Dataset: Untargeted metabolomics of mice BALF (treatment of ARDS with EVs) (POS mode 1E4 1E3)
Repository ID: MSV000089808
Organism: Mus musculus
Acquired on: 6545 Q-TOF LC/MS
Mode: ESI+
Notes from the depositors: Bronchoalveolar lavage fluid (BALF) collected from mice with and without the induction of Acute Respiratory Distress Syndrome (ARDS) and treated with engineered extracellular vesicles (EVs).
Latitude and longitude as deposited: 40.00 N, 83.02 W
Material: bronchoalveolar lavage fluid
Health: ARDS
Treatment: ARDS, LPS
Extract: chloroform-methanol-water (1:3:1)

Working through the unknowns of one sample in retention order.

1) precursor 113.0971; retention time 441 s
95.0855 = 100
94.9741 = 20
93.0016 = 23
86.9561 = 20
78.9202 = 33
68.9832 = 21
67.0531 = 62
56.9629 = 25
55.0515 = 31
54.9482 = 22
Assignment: Ion formula probably C7H13O+. Much of the strong signal is not assigned to this ion.

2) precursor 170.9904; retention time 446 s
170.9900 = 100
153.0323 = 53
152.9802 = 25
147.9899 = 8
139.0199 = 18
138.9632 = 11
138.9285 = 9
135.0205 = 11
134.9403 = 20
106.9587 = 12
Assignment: Probably not a sample metabolite as such: calcium adduct ion, CaC4H7N2OS+.

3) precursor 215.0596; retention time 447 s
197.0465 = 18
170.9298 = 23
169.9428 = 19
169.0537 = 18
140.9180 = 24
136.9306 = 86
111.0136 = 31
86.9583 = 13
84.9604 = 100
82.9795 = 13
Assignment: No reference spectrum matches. Formula: undetermined. Precursor loses CH2O2 to 169.0537.

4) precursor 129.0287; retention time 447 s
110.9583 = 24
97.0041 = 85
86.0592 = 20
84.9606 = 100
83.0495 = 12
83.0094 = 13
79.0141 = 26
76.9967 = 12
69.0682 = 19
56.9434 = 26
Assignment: Reads as inorganic or metal-containing ion. A better scan would help confirm this.

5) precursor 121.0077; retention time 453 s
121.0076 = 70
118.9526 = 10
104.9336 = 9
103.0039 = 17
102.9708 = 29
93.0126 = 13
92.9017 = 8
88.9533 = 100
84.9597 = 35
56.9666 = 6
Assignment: Reads as inorganic or metal-containing ion.

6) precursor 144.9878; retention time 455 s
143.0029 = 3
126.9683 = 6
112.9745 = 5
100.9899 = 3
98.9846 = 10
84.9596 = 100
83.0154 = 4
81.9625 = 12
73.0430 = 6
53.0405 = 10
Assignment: Reads as inorganic or metal-containing ion.

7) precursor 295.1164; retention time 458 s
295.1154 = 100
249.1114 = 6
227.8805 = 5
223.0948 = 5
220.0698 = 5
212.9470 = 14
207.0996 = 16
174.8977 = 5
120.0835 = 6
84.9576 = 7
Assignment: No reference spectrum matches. Formula: undetermined. Precursor loses CH2O2 to 249.1114.

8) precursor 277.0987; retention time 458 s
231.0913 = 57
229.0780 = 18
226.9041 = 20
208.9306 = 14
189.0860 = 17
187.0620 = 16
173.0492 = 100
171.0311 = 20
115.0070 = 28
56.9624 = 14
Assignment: Probably not a sample metabolite as such: calcium adduct ion, CaC10H21O6+.

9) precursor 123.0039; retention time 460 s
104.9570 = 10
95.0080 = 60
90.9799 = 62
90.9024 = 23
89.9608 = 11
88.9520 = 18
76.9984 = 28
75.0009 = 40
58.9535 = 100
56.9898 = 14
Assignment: Reads as inorganic or metal-containing ion. A better scan would help confirm this.

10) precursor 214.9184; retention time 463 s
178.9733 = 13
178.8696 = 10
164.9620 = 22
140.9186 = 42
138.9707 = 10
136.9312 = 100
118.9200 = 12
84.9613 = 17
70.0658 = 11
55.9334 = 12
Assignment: Reads as inorganic or metal-containing ion. A better scan would help confirm this.

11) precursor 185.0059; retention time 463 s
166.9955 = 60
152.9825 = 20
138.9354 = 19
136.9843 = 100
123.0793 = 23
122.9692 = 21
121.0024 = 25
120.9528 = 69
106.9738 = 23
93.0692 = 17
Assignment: Reads as inorganic or metal-containing ion. A better scan would help confirm this.

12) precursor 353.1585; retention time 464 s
353.1579 = 100 (C14H21N6O5+ (precursor))
307.1143 = 14 (C12H15N6O4+ (C2H6O lost))
302.8888 = 7
288.8918 = 7
268.8381 = 9
265.1427 = 83
247.1289 = 24
209.0768 = 35 (C7H9N6O2+ (C7H12O3 lost))
175.0944 = 7
121.0596 = 6
Assignment: Ion formula probably C14H21N6O5+.
Possible structures for C14H20N6O5 [M+H]+ (probability): CC1(C(=O)O)OCC(CO)(Nc2nc(N3CC3)nc(N3CC3)n2)CO1 (in silico) 16% | not listed 84%

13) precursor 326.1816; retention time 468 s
286.9110 = 5
258.8194 = 8
250.0964 = 4
221.1367 = 7 (C10H21O5+ (C3H7NO3 lost))
221.1045 = 10
182.0768 = 6
151.0970 = 9 (C6H15O4+ (C7H13NO4 lost))
133.0852 = 21 (C6H13O3+ (C7H15NO5 lost))
89.0598 = 45 (C4H9O2+)
89.0226 = 100 (C3H5O3+)
Assignment: Tentatively 1,3,6,9,12,15,18-heptaoxacycloicosan-2-one, O=C1OCCOCCOCCOCCOCCOCCO1 (C13H24O8, [M+NH4]+).
Possible structures for C13H24O8 [M+NH4]+ (probability): 1,3,6,9,12,15,18-heptaoxacycloicosan-2-one, O=C1OCCOCCOCCOCCOCCOCCO1 70% | not listed 30%

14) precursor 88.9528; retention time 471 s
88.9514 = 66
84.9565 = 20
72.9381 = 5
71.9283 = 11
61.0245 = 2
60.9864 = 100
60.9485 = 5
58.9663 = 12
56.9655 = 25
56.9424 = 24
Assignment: Reads as inorganic or metal-containing ion. A better scan would help confirm this.

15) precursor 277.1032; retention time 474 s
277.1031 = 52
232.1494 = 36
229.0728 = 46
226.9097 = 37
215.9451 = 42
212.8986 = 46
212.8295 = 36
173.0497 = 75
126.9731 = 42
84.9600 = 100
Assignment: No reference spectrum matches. Formula: undetermined.

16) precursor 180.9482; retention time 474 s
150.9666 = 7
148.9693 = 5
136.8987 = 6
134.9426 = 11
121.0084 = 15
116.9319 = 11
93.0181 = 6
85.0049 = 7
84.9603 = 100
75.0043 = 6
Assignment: Reads as inorganic or metal-containing ion.

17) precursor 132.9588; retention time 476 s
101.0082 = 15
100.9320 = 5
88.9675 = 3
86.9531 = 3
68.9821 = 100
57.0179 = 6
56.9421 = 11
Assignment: Reads as inorganic or metal-containing ion.

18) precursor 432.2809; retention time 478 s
415.2535 = 15 (C18H39O10+ (NH3 lost))
256.0665 = 7
177.1121 = 23 (C8H17O4+)
177.0735 = 5
143.1128 = 5
133.0858 = 65 (C6H13O3+)
131.0686 = 9
115.0561 = 5
89.0598 = 100 (C4H9O2+)
87.0442 = 13 (C4H7O2+)
Assignment: Likely Nonaethylene glycol, OCCOCCOCCOCCOCCOCCOCCOCCOCCO (C18H38O10, [M+NH4]+).
Possible structures for C18H38O10 [M+NH4]+ (probability): Nonaethylene glycol, OCCOCCOCCOCCOCCOCCOCCOCCOCCO 87% | not listed 13%

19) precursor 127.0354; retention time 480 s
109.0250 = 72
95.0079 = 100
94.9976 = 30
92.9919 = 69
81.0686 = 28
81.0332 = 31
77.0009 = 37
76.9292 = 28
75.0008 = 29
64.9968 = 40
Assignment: Probably not a sample metabolite as such: magnesium adduct ion, MgC3H7N2O2+. A better scan would help confirm this.

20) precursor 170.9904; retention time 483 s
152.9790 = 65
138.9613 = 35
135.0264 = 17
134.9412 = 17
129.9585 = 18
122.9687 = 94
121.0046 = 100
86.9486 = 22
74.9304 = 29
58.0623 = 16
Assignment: Reads as inorganic or metal-containing ion.

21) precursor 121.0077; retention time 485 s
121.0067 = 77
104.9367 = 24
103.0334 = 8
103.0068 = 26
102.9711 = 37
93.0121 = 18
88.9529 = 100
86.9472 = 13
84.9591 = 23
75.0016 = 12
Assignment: Reads as inorganic or metal-containing ion.

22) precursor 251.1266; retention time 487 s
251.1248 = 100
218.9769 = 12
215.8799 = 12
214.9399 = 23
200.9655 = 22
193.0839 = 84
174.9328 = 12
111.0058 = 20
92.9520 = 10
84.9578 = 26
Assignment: Ion formula probably C12H20NaO4+. A better scan would help confirm this.

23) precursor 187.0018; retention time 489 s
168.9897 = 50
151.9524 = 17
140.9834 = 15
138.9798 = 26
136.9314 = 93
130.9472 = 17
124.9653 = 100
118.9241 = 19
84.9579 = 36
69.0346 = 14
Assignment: Reads as inorganic or metal-containing ion. A better scan would help confirm this.

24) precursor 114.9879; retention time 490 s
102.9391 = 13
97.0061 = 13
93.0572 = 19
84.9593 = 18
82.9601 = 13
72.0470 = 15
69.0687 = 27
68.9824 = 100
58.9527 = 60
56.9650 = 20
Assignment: Reads as inorganic or metal-containing ion.

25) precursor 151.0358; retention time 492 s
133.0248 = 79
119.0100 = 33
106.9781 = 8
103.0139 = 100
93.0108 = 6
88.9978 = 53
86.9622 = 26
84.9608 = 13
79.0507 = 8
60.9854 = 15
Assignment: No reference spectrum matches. Formula: undetermined. Precursor loses H2O to 133.0248, CH4O to 119.0100.

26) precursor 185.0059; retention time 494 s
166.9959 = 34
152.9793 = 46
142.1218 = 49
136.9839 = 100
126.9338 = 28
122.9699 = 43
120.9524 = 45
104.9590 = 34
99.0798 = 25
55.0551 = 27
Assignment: Reads as inorganic or metal-containing ion. A better scan would help confirm this.

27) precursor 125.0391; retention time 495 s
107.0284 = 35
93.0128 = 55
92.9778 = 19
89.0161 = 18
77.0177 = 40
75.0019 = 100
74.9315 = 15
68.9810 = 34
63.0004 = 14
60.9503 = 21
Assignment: Probably not a sample metabolite as such: aluminium adduct ion, AlC2H10O4+.

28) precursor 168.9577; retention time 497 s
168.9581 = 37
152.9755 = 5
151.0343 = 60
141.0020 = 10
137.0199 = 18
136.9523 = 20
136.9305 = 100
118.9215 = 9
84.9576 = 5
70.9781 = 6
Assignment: Reads as inorganic or metal-containing ion. A better scan would help confirm this.

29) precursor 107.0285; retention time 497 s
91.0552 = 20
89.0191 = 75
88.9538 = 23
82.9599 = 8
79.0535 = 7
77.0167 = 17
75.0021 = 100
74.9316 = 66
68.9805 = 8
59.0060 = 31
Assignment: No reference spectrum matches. Formula: undetermined. Precursor loses CH2O to 77.0167, CH4O to 75.0021.

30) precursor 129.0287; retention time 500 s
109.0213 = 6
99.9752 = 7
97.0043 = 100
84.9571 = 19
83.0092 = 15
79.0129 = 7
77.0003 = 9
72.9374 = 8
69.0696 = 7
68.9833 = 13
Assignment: Reads as inorganic or metal-containing ion. A better scan would help confirm this.

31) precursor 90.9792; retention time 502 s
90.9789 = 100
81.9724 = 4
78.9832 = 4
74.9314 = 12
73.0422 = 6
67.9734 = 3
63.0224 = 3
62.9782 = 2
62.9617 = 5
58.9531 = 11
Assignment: Reads as inorganic or metal-containing ion.

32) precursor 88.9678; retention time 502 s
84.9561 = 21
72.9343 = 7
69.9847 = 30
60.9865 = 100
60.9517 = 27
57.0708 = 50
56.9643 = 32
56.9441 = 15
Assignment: Reads as inorganic or metal-containing ion.

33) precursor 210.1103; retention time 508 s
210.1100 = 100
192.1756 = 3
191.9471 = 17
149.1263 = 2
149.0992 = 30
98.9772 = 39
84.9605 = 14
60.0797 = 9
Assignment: Ion formula probably C9H17NNaO3+. Another ion of the same compound would help confirm this.

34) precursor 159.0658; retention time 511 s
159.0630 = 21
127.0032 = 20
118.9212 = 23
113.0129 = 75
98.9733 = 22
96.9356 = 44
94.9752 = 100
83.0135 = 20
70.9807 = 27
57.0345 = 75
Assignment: Ion formula probably C7H11O4+. A better scan would help confirm this. Much of the strong signal is not assigned to this ion.
